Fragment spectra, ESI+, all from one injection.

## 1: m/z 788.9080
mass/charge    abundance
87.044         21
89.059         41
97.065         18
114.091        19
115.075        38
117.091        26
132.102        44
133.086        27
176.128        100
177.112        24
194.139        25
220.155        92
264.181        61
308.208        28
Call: Low-mass fragments fit 132.102 C6H14NO2+, 117.091 C6H13O2+, 115.075 C6H11O2+, 114.091 C6H12NO+, 89.059 C4H9O2+, 87.044 C4H7O2+. Formula: undetermined. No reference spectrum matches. tR 615 s.

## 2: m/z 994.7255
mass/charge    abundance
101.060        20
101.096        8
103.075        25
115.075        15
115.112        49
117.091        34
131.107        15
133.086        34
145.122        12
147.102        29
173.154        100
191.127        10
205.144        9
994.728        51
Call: Low-mass fragments fit 173.154 C10H21O2+, 147.102 C7H15O3+, 145.122 C8H17O2+, 131.107 C7H15O2+, 117.091 C6H13O2+, 115.112 C7H15O+, 115.075 C6H11O2+, 103.075 C5H11O2+, 101.096 C6H13O+, 101.060 C5H9O2+. Formula: undetermined. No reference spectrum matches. tR 633 s.

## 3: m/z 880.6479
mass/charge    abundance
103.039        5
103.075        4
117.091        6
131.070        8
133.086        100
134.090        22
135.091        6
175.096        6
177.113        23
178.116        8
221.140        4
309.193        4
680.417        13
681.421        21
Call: Low-mass fragments fit 131.070 C6H11O3+, 117.091 C6H13O2+, 103.039 C4H7O3+. Formula: undetermined. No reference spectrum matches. tR 660 s.

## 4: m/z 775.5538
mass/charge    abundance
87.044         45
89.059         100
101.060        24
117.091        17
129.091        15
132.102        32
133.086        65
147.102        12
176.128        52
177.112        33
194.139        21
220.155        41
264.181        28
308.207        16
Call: Low-mass fragments fit 147.102 C7H15O3+, 132.102 C6H14NO2+, 117.091 C6H13O2+, 101.060 C5H9O2+, 89.059 C4H9O2+, 87.044 C4H7O2+. Formula: undetermined. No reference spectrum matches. tR 586 s.

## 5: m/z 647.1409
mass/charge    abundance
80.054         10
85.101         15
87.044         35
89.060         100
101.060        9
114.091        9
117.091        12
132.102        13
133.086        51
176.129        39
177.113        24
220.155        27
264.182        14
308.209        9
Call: Low-mass fragments fit 132.102 C6H14NO2+, 117.091 C6H13O2+, 114.091 C6H12NO+, 101.060 C5H9O2+, 89.060 C4H9O2+, 87.044 C4H7O2+, 85.101 C6H13+. Formula: undetermined. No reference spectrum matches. tR 603 s.

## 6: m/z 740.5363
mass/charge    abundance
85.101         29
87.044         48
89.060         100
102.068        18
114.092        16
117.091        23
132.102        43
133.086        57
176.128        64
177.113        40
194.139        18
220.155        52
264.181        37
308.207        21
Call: Low-mass fragments fit 132.102 C6H14NO2+, 117.091 C6H13O2+, 114.092 C6H12NO+, 89.060 C4H9O2+, 87.044 C4H7O2+, 85.101 C6H13+. Formula: undetermined. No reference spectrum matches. tR 598 s.

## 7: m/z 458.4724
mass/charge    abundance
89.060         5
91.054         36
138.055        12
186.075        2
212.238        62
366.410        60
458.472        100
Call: Likely benzyl-didodecyl-methylazanium, CCCCCCCCCCCC[N+](C)(CCCCCCCCCCCC)Cc1ccccc1 or a close isomer (C32H60N, [M]+). Likely class: Benzene and substituted derivatives. tR 628 s.
Candidates for C32H60N [M]+, with the chance of each: benzyl-didodecyl-methylazanium, CCCCCCCCCCCC[N+](C)(CCCCCCCCCCCC)Cc1ccccc1: 74% | other: 26%
Peak formulas, by exact mass: 91.054 C7H7+ | 212.238 C14H30N+ | 366.410 C25H52N+ | 458.472 C32H60N+ (precursor)

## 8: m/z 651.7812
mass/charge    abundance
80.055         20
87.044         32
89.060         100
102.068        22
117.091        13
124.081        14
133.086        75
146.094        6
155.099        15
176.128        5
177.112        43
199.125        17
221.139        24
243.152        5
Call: Low-mass fragments fit 117.091 C6H13O2+, 89.060 C4H9O2+, 87.044 C4H7O2+. Formula: undetermined. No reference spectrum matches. tR 600 s.

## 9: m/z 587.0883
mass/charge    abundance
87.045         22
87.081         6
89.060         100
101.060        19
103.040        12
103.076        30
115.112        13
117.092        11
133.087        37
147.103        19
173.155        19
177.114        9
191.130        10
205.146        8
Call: Low-mass fragments fit 115.112 C7H15O+, 103.076 C5H11O2+, 103.040 C4H7O3+, 101.060 C5H9O2+, 89.060 C4H9O2+, 87.081 C5H11O+, 87.045 C4H7O2+. Formula: undetermined. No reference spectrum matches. tR 650 s.

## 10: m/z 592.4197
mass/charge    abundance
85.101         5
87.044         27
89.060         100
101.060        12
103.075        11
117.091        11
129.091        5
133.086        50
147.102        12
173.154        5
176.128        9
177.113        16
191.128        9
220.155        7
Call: Low-mass fragments fit 147.102 C7H15O3+, 117.091 C6H13O2+, 103.075 C5H11O2+, 101.060 C5H9O2+, 89.060 C4H9O2+, 87.044 C4H7O2+, 85.101 C6H13+. Formula candidates: C34H58NO7+ (94% of fragment height). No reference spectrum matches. tR 624 s.

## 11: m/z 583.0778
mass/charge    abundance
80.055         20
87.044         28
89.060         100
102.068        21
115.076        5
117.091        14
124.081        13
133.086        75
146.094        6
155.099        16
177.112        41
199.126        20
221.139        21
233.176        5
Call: Low-mass fragments fit 117.091 C6H13O2+, 89.060 C4H9O2+, 87.044 C4H7O2+. Formula: undetermined. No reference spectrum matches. tR 617 s.

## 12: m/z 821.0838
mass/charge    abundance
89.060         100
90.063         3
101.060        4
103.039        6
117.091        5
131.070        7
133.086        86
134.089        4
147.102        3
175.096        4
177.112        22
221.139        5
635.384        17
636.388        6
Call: Low-mass fragments fit 131.070 C6H11O3+, 103.039 C4H7O3+, 89.060 C4H9O2+. Formula: undetermined. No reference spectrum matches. tR 641 s.

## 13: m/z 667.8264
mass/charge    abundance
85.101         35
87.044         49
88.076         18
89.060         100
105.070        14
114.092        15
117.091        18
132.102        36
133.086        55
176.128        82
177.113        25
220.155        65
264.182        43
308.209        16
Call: Low-mass fragments fit 132.102 C6H14NO2+, 117.091 C6H13O2+, 114.092 C6H12NO+, 105.070 C8H9+, 89.060 C4H9O2+, 88.076 C4H10NO+, 87.044 C4H7O2+, 85.101 C6H13+. Formula: undetermined. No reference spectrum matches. tR 603 s.

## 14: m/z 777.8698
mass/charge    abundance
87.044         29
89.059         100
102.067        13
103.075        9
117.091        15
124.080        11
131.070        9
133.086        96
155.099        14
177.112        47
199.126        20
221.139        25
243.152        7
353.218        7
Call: Low-mass fragments fit 131.070 C6H11O3+, 117.091 C6H13O2+, 103.075 C5H11O2+, 89.059 C4H9O2+, 87.044 C4H7O2+. Formula: undetermined. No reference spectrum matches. tR 654 s.

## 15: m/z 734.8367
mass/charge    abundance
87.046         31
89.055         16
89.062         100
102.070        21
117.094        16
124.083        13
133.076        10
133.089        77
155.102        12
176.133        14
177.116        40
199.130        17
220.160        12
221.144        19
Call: Formula: undetermined. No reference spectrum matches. tR 621 s.

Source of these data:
Organism: Escherichia coli
Instrument: Orbitrap ID-X
Extract: XAD resin
Method: Orbitrap ID-X LC-MS/MS
Study: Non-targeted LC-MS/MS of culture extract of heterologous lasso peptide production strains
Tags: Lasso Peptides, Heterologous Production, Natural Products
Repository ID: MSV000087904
